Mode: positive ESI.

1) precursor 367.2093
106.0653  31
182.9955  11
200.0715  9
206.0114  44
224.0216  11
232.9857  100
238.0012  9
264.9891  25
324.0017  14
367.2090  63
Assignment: Ion formula C18H32NaO6+; adduct and structure open. This ion alone may not settle the call. Much of the strong signal is not assigned to this ion. Retention time: 210 s.

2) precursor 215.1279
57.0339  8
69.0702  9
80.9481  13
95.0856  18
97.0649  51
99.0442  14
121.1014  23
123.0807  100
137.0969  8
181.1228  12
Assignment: Likely formula C11H18O4 ([M+H]+, ion C11H19O4+). Confidence 0.87. Retention time: 210 s.
Assigned peaks: 137.0969: C9H13O+ loss of C2H6O3; 123.0807: C8H11O+ loss of C3H8O3; 121.1014: C9H13+ loss of C2H6O4; 99.0442: C5H7O2+; 97.0649: C6H9O+; 95.0856: C7H11+; 69.0702: C5H9+; 57.0339: C3H5O+

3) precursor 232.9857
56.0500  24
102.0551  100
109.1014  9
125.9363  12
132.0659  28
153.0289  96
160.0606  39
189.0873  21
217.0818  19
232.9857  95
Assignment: Precursor loses SO3 to 153.0289. No formula scored well. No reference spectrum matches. Retention time: 210 s.

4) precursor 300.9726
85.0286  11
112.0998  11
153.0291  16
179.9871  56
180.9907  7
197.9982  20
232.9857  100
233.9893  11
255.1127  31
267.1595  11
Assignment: Likely inorganic or metal-containing ion. This scan alone may not settle the call. Confidence 0.78. Retention time: 211 s.

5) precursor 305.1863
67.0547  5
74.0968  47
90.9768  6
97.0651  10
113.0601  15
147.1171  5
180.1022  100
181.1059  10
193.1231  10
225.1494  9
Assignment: Tentative composition C17H25N2O3+. Confidence 0.66. Retention time: 211 s.
Assigned peaks: 225.1494: C13H21O3+ loss of C4H4N2; 193.1231: C12H17O2+; 180.1022: C10H14NO2+; 147.1171: C11H15+; 113.0601: C6H9O2+; 97.0651: C6H9O+; 74.0968: C4H12N+; 67.0547: C5H7+

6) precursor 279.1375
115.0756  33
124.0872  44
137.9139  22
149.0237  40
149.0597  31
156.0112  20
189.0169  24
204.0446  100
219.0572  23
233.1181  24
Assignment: Small ions: 124.0872 C6H10N3+, 115.0756 C6H11O2+. No formula scored well. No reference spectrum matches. Retention time: 212 s.

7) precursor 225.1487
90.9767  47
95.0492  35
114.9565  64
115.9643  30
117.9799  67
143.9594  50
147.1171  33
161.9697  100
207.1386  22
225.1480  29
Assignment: Ion formula C13H21O3+; adduct and structure open. This scan alone may not settle the call. Much of the strong signal is not assigned to this ion. Retention time: 212 s.

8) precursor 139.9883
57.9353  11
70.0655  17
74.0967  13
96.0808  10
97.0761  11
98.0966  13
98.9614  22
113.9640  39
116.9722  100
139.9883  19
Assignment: Likely inorganic or metal-containing ion. Confidence 0.80. Retention time: 212 s.

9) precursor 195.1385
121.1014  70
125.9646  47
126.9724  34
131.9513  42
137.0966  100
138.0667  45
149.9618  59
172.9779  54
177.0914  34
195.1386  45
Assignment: Likely formula C12H18O2 ([M+H]+, ion C12H19O2+). Retention time: 212 s.

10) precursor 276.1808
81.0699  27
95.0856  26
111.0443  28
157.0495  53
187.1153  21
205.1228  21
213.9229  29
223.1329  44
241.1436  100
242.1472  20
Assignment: Tentative composition C13H26NO5+. Confidence 0.80. Retention time: 213 s.
Assigned peaks: 241.1436: C13H21O4+ loss of H2O + NH3; 223.1329: C13H19O3+ loss of 2 H2O + NH3; 205.1228: C13H17O2+ loss of H9NO3; 111.0443: C6H7O2+; 95.0856: C7H11+; 81.0699: C6H9+

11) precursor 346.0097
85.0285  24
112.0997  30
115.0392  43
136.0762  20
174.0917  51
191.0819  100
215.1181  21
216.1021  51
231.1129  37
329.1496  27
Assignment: Small ions: 136.0762 C8H10NO+, 115.0392 C5H7O3+, 85.0285 C4H5O2+. Commonly read as 136.0762 (tyrosine immonium), though other structures fit. No formula scored well. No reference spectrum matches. Retention time: 213 s.

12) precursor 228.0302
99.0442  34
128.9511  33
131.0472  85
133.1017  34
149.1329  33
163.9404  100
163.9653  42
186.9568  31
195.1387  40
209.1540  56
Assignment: No formula scored well. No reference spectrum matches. Retention time: 214 s.

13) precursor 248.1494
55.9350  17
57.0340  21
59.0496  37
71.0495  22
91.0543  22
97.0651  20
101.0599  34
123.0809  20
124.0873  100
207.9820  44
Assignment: Tentative composition C11H22NO5+. This scan alone may not settle the call. Retention time: 214 s.

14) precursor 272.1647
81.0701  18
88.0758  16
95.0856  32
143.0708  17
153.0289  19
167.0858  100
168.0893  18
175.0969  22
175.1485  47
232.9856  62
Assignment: Likely formula C17H21NO2 ([M+H]+, ion C17H22NO2+). Likely class: Benzene and substituted derivatives. Confidence 0.82. Retention time: 214 s.
Assigned peaks: 175.1485: C13H19+ loss of C4H3NO2; 167.0858: C13H11+; 95.0856: C7H11+; 88.0758: C4H10NO+; 81.0701: C6H9+
Structure candidates, most likely first: Diphenhydramine-N-oxide, C[N+](C)([O-])CCOC(c1ccccc1)c1ccccc1 as [M+H]+, p=0.21; (4-phenylphenyl)methyl butanoate, CCCC(=O)OCc1ccc(-c2ccccc2)cc1 as [M+NH4]+, p=0.17; not listed, p=0.62

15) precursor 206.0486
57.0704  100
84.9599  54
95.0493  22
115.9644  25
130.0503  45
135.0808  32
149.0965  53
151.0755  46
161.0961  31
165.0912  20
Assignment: Small ions: 130.0503 C5H8NO3+, 95.0493 C6H7O+, 57.0704 C4H9+. No formula scored well. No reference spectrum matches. Retention time: 215 s.

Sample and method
Source: Homo sapiens
Instrument: Q Exactive
Study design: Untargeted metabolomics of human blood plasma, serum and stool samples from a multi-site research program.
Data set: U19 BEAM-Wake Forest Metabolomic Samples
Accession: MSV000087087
